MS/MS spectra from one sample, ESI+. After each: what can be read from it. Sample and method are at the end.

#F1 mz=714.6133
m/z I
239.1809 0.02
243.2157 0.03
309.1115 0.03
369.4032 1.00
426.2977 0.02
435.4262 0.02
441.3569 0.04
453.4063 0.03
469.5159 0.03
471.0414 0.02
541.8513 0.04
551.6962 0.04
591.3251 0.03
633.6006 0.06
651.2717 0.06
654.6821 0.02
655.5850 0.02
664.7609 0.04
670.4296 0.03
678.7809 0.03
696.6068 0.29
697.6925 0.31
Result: Ion formula probably C49H80NO2+. This scan alone may not settle the call. Much of the strong signal is not assigned to this ion. Eluted at 71.0 min.

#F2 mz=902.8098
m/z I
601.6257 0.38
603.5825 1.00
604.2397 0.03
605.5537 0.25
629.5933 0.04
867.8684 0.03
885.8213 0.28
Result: Ion formula probably C57H108NO6+. Eluted at 70.9 min.

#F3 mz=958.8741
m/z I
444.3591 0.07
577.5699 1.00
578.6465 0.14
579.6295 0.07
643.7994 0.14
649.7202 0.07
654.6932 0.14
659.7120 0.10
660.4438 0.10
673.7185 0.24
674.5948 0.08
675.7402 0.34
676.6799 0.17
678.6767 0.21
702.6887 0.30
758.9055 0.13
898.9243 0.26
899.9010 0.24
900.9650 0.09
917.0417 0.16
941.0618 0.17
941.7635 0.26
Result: Ion formula probably C61H116NO6+. Eluted at 70.6 min.

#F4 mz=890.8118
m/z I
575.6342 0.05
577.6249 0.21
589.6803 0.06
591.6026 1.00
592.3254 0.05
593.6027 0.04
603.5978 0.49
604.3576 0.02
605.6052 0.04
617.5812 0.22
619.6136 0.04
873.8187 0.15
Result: C56H108NO6+; most likely C56H104O6 as [M+NH4]+. No structure assigned. This scan alone may not settle the call. Estimated probability 0.93. Eluted at 70.9 min.
Peaks: 617.5812 C41H77O3+ | 591.6026 C40H79O2+ | 577.6249 C40H81O+

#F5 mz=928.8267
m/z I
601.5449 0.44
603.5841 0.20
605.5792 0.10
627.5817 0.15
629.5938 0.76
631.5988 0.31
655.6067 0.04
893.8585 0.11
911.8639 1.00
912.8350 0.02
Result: Ion formula probably C59H110NO6+. Eluted at 70.9 min.

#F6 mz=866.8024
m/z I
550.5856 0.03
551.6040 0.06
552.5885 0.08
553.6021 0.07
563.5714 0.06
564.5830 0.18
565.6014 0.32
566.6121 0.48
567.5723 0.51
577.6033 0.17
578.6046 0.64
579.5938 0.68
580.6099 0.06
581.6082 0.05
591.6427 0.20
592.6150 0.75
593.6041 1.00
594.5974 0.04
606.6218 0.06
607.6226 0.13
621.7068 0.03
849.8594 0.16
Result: Ion formula probably C54H106NO6+. What was isolated is the M+2 isotope of that ion. Eluted at 71.0 min.

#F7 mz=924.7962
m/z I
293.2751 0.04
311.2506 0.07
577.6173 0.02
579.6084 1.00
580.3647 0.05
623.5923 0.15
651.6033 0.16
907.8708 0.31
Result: Ion formula probably C59H106NO6+. Eluted at 70.3 min.
Peaks: 651.6033 C45H79O2+ | 623.5923 C40H79O4+ | 579.6084 C39H79O2+

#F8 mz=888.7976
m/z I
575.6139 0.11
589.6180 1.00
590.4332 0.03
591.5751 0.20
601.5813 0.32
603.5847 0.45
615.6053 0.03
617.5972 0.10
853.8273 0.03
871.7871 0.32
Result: Ion formula C56H106NO6+; adduct and structure open. This scan alone may not settle the call. Eluted at 70.2 min.

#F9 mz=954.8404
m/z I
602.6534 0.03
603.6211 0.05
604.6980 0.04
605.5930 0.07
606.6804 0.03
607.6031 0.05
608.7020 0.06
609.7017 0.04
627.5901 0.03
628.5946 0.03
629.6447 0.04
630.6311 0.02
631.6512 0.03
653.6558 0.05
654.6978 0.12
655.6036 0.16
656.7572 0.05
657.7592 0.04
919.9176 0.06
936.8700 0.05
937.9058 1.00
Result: Ion formula probably C61H112NO6+. Much of the strong signal is not assigned to this ion. Eluted at 70.2 min.

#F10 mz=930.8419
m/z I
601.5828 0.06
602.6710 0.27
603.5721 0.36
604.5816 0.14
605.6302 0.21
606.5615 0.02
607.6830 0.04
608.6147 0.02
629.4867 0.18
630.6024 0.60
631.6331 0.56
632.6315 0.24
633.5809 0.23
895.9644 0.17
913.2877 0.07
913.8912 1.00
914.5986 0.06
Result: Ion formula C59H112NO6+; adduct and structure open. Estimated probability 0.91. Eluted at 70.7 min.
Peaks: 633.5809 C41H77O4+ | 632.6315 C42H82NO2+ | 631.6331 C43H83O2+ | 630.6024 C38H80NO5+ | 603.5721 C40H75O3+

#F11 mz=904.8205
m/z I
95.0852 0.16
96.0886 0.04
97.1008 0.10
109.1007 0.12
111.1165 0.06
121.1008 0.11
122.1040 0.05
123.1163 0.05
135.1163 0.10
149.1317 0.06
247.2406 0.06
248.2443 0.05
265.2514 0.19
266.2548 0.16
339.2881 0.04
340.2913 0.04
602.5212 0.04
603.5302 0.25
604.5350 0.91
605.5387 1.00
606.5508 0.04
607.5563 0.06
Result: Ion formula probably C57H108NO6+. What was isolated is the M+2 isotope of that ion. Estimated probability 0.85. Eluted at 70.7 min.

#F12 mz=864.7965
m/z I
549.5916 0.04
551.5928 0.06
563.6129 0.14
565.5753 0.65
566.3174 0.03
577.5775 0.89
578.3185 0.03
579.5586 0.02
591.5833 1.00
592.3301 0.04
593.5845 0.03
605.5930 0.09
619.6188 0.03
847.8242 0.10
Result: Ion formula probably C54H106NO6+. Estimated probability 0.65. Eluted at 70.9 min.
Peaks: 563.6129 C39H79O+ | 549.5916 C38H77O+

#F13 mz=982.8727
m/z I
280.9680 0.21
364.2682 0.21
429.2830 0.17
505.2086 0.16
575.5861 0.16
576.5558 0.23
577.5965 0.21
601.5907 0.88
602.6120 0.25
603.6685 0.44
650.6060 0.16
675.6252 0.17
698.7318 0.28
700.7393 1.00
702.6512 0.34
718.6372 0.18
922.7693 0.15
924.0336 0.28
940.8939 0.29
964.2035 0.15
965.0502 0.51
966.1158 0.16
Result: Ion formula C63H116NO6+; adduct and structure open. Eluted at 70.1 min.

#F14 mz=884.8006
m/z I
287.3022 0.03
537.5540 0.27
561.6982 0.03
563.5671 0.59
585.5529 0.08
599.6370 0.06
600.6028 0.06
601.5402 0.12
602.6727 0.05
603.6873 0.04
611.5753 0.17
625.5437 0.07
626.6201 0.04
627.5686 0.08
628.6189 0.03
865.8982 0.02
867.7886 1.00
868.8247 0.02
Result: Ion formula probably C57H106NO5+. This scan alone may not settle the call. Eluted at 71.1 min.

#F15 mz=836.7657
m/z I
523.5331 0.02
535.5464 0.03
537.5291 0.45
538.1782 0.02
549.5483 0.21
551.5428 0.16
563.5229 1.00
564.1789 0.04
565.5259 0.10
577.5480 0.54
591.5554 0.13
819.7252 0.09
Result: Ion formula probably C52H102NO6+. Estimated probability 0.79. Eluted at 70.1 min.

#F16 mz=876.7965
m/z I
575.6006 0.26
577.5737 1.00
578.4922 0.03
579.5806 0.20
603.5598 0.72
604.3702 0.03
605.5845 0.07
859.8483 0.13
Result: Ion formula probably C55H106NO6+. Estimated probability 0.80. Eluted at 71.1 min.
Peaks: 605.5845 C40H77O3+ | 603.5598 C39H73NO3+•

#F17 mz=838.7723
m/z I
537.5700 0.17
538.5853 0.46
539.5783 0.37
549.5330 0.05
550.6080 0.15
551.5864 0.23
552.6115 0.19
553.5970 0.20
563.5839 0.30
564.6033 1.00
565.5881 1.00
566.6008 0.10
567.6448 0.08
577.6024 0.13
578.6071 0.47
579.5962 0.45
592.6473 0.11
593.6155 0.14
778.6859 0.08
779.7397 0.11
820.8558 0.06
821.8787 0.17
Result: Ion formula probably C52H102NO6+. What was isolated is the M+2 isotope of that ion. Eluted at 70.2 min.

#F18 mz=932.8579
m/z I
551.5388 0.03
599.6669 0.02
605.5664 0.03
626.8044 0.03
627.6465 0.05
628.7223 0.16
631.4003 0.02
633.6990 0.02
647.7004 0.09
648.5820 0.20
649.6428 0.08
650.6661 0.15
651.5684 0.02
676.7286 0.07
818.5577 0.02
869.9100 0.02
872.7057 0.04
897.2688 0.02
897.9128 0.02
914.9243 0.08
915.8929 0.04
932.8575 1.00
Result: Ion formula probably C59H114NO6+. Eluted at 70.6 min.

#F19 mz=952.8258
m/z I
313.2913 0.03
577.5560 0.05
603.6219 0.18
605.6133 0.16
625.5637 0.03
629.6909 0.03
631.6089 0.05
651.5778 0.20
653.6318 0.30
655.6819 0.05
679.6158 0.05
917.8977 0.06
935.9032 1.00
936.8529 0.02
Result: Ion formula probably C61H110NO6+. Much of the strong signal is not assigned to this ion. Eluted at 70.5 min.

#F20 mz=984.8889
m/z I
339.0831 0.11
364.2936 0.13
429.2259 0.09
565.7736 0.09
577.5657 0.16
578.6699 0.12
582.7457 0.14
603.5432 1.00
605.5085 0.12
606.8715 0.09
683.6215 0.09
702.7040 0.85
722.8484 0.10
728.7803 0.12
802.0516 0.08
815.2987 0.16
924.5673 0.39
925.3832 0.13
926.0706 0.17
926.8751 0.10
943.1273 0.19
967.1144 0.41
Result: Ion formula C63H118NO6+; adduct and structure open. Eluted at 70.8 min.

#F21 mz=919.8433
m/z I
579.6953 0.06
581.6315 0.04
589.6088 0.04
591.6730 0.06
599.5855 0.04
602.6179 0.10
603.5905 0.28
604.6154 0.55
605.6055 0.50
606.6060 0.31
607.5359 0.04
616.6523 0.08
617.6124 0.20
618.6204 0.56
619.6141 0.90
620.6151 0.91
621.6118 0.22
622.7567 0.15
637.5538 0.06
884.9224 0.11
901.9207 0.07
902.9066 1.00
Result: Ion formula probably C57H111N2O6+. This ion alone may not settle the call. Eluted at 71.2 min.

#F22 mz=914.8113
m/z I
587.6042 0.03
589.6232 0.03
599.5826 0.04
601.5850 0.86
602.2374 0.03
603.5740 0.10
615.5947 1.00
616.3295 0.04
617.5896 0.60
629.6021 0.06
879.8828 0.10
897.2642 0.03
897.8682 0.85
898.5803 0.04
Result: Ion formula C58H108NO6+; adduct and structure open. This scan alone may not settle the call. Eluted at 70.4 min.

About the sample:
Organism or sample type: Mus musculus
Acquired on: LTQ Orbitrap Velos Pro
Material: lung
Method: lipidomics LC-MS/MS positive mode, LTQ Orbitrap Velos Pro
Time: 2 days
Project: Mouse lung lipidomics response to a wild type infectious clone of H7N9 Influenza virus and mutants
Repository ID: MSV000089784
